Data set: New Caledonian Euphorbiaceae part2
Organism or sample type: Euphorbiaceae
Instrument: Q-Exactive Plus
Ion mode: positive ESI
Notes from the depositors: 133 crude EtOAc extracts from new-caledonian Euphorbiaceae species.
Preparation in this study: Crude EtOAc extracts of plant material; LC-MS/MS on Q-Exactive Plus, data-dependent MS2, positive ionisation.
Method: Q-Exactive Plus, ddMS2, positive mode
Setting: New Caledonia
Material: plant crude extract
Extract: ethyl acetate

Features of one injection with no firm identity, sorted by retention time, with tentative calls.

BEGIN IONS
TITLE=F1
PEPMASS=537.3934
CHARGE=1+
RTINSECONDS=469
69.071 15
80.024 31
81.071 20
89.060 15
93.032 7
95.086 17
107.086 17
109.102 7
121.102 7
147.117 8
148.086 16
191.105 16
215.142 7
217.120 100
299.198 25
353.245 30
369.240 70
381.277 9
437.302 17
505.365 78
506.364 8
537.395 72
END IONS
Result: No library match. No formula scored well. By mass alone: 147.117 C11H15+, 107.086 C8H11+, 95.086 C7H11+, 89.060 C4H9O2+, 81.071 C6H9+.

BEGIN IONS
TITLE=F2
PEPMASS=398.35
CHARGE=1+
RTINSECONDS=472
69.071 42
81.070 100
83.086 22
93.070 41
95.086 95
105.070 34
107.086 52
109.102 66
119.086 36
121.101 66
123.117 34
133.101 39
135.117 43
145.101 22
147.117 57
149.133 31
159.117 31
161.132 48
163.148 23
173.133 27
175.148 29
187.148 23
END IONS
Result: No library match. No formula scored well. By mass alone: 147.117 C11H15+, 109.102 C8H13+, 107.086 C8H11+, 95.086 C7H11+, 81.070 C6H9+.

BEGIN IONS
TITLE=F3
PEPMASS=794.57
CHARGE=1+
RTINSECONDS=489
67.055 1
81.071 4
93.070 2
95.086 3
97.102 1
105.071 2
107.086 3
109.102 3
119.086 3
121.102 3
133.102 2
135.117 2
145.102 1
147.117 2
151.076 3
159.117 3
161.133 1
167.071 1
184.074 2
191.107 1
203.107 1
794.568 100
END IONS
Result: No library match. No formula scored well. By mass alone: 159.117 C12H15+, 151.076 C9H11O2+, 109.102 C8H13+, 107.086 C8H11+, 95.086 C7H11+.

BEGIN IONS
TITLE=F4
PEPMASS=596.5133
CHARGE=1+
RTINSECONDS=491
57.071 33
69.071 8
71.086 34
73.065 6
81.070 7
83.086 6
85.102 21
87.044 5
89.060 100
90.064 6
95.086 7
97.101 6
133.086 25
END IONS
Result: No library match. No formula scored well. By mass alone: 97.101 C7H13+, 95.086 C7H11+, 89.060 C4H9O2+, 85.102 C6H13+, 81.070 C6H9+. Possible markers: 89.060 (polyethylene glycol unit).

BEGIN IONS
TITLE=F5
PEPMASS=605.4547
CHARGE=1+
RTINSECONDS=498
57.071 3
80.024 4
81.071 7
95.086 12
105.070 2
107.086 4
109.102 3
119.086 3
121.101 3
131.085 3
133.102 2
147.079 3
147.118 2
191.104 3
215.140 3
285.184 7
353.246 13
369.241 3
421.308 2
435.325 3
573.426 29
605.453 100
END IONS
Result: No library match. No formula scored well. By mass alone: 119.086 C9H11+, 109.102 C8H13+, 107.086 C8H11+, 95.086 C7H11+, 80.024 C3H2N3+.

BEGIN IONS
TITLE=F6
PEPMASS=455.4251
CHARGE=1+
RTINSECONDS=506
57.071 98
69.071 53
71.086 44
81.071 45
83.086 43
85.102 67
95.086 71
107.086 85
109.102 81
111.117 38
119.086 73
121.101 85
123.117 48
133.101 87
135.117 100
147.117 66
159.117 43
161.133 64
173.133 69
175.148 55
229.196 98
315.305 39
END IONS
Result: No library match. No formula scored well. By mass alone: 135.117 C10H15+, 119.086 C9H11+, 109.102 C8H13+, 107.086 C8H11+, 95.086 C7H11+.

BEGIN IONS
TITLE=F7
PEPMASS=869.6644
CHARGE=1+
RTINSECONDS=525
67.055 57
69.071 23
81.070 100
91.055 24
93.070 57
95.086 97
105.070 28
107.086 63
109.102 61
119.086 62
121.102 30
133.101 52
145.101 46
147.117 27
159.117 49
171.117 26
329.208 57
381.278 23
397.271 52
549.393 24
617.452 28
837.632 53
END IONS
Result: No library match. No formula scored well. By mass alone: 119.086 C9H11+, 109.102 C8H13+, 107.086 C8H11+, 95.086 C7H11+, 81.070 C6H9+.

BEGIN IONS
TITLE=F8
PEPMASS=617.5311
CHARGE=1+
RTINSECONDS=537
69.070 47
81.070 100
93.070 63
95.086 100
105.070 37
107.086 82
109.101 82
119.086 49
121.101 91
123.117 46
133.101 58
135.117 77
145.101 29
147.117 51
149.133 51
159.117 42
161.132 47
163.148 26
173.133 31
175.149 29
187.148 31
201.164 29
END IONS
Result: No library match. No formula scored well. By mass alone: 135.117 C10H15+, 109.101 C8H13+, 107.086 C8H11+, 95.086 C7H11+, 81.070 C6H9+.

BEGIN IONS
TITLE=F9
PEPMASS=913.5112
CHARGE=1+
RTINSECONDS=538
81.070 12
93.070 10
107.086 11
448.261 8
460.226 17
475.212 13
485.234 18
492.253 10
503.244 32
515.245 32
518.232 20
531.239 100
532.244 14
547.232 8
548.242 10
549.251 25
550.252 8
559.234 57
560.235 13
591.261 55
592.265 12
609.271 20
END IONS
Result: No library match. No formula scored well. By mass alone: 107.086 C8H11+, 93.070 C7H9+, 81.070 C6H9+.

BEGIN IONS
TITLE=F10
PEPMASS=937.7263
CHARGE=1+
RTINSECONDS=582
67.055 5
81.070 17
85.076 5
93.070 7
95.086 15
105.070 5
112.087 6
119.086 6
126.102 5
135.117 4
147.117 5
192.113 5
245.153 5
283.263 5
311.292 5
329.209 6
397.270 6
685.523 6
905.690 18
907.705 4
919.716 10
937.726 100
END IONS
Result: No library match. No formula scored well. By mass alone: 119.086 C9H11+, 112.087 C5H10N3+, 95.086 C7H11+, 93.070 C7H9+, 81.070 C6H9+.

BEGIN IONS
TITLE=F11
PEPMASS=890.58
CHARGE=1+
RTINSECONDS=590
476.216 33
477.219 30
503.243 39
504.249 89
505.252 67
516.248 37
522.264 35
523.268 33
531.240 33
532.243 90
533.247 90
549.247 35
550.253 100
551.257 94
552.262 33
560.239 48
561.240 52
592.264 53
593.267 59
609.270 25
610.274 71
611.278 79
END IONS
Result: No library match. No formula scored well.

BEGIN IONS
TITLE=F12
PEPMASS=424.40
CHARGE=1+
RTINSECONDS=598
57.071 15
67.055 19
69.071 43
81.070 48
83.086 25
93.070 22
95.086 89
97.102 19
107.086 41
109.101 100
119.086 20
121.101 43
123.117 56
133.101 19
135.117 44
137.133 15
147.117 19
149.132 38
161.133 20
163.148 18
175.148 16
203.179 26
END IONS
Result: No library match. No formula scored well. By mass alone: 135.117 C10H15+, 123.117 C9H15+, 109.101 C8H13+, 95.086 C7H11+, 81.070 C6H9+.

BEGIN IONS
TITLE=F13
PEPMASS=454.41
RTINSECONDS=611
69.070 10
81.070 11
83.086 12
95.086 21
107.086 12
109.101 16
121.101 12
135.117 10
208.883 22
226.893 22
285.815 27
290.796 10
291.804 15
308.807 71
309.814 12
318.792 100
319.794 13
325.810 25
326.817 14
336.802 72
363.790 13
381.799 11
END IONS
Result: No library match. No formula scored well. By mass alone: 109.101 C8H13+, 107.086 C8H11+, 95.086 C7H11+, 83.086 C6H11+, 81.070 C6H9+.

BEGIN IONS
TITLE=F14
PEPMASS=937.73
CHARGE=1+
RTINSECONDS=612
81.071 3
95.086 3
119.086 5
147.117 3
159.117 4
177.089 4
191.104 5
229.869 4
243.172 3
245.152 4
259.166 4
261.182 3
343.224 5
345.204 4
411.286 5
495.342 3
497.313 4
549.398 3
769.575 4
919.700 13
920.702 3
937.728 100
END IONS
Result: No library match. No formula scored well. By mass alone: 159.117 C12H15+, 147.117 C11H15+, 119.086 C9H11+, 95.086 C7H11+.

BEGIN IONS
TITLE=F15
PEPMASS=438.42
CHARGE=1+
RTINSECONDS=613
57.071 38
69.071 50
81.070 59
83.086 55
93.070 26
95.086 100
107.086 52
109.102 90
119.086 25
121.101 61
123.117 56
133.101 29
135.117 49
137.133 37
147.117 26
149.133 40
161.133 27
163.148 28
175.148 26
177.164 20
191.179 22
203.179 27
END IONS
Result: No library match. No formula scored well. By mass alone: 123.117 C9H15+, 109.102 C8H13+, 95.086 C7H11+, 83.086 C6H11+, 81.070 C6H9+.
